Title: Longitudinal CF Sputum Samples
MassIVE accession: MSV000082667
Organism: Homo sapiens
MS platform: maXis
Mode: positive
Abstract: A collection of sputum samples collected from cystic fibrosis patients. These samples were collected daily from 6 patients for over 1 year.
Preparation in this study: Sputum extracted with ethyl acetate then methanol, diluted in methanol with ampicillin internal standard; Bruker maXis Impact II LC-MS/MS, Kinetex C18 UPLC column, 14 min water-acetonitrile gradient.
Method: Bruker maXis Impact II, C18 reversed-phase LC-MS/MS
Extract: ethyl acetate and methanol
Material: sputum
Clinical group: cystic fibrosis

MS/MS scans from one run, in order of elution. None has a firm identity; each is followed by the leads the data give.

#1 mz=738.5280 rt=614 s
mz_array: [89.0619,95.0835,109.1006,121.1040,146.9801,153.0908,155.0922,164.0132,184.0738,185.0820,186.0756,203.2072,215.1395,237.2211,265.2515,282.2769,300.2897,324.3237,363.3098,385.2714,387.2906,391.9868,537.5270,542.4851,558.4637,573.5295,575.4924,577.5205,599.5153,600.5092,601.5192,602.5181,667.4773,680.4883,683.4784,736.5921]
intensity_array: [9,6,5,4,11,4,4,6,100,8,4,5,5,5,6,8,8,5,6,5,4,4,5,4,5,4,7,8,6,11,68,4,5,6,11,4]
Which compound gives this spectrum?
Ranked ion formulas (unconfirmed): C45H72NO7+ (score 0.10, explains 88%). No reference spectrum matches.

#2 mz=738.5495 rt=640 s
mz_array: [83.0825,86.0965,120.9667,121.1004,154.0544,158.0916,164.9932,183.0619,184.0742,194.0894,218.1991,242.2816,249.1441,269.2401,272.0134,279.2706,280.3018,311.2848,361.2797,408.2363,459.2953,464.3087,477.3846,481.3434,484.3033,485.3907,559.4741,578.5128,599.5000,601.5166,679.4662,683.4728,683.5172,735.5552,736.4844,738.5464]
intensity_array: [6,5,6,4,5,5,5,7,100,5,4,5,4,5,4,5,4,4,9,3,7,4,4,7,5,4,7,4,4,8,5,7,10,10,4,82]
assignment: [null,"C5H12N+","C2H2O4P+","C9H13+",null,null,"C4H6O5P+",null,null,null,null,"C16H36N+",null,null,null,null,null,null,null,null,null,"C23H47NO6P+",null,"C28H50O4P+",null,null,null,null,null,"C39H69O4+","C39H68O7P+ loss of C3H9N",null,null,null,null,"precursor"]
Identity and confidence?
A weak lead: PC O-34:5, C42H76NO7P, [M+H]+. A better scan would help confirm this.

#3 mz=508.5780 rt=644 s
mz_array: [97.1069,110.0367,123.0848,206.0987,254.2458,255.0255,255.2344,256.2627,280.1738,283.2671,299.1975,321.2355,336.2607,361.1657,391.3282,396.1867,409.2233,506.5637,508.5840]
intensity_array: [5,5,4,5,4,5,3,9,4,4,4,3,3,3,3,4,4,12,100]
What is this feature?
Ion formula probably C35H74N+. A better scan would help confirm this.

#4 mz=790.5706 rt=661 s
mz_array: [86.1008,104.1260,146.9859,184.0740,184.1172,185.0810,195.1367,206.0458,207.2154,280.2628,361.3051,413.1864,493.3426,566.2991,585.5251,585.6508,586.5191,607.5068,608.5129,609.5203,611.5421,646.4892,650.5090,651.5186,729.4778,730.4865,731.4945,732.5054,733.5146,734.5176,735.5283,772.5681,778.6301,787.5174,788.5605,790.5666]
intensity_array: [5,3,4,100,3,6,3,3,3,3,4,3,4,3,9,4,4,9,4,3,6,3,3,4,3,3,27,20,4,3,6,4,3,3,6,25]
assignment: [null,null,null,null,null,"C9H13O4+",null,null,null,null,null,null,null,null,null,null,null,null,null,null,"C41H71O3+",null,null,null,null,null,"C41H73NaO7P+ loss of C3H9N",null,"C41H75NaO7P+ loss of C3H7N",null,null,null,null,null,null,null]
Annotation?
Ion formula probably C44H82NNaO7P+. Likely class: Glycerophospholipids.

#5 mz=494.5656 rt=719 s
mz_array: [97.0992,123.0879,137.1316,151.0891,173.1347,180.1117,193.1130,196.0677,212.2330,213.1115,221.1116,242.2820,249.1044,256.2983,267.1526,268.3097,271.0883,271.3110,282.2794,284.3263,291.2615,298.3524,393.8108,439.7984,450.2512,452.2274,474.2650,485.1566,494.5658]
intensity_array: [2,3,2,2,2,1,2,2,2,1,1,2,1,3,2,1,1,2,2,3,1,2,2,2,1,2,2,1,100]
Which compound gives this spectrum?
Ion formula probably C34H72N+.

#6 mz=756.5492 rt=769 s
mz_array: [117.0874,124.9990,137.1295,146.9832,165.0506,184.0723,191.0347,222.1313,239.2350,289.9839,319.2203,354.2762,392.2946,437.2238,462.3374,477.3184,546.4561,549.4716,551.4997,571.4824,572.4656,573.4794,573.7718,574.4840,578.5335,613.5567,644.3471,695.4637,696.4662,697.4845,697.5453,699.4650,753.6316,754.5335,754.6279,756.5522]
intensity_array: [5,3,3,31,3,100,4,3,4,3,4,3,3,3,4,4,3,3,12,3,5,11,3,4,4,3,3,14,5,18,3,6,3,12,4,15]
assignment: [null,null,null,"C4H4O4P+",null,null,"C10H7O4+",null,"C16H31O+",null,null,null,null,null,null,null,null,null,"C35H67O4+",null,"C36H62NO4+",null,null,null,null,null,null,null,null,"C39H70O8P+ loss of C3H9N",null,null,null,null,null,"precursor"]
Identity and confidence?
Likely formula C42H78NO8P ([M+H]+, ion C42H79NO8P+).
